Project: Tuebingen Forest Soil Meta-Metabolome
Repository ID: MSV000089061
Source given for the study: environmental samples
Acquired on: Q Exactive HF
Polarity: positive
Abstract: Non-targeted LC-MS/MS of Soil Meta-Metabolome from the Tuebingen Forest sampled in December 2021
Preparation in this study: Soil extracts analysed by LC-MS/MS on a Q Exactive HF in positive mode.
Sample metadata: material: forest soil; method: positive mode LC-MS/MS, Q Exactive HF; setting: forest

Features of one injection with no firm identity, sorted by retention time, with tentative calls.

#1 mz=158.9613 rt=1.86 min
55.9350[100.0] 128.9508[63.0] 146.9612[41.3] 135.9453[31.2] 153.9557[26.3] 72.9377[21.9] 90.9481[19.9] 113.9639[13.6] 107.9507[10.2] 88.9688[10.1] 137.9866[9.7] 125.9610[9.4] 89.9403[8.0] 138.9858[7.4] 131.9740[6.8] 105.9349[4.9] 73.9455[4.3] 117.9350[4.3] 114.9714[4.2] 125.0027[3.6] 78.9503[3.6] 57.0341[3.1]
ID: Reads as inorganic or metal-containing ion. Confidence 0.80.

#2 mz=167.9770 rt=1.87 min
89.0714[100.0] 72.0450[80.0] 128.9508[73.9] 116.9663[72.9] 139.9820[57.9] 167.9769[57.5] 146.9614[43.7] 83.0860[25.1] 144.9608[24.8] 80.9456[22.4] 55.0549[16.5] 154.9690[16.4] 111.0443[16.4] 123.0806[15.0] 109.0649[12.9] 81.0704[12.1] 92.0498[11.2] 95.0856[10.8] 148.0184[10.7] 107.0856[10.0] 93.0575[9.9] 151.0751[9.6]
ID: Losses from the precursor: CO to 139.9820.

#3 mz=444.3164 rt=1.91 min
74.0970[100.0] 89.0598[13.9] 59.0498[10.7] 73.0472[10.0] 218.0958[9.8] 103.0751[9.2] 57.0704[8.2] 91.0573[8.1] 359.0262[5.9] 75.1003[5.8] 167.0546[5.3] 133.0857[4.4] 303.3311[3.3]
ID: Ion formula probably C20H46NO9+. The call may need more than this one scan. Confidence 0.63.
Annotated peaks: 57.0704 C4H9+; 59.0498 C3H7O+; 89.0598 C4H9O2+; 103.0751 C5H11O2+; 133.0857 C6H13O3+; 167.0546 C5H11O6+
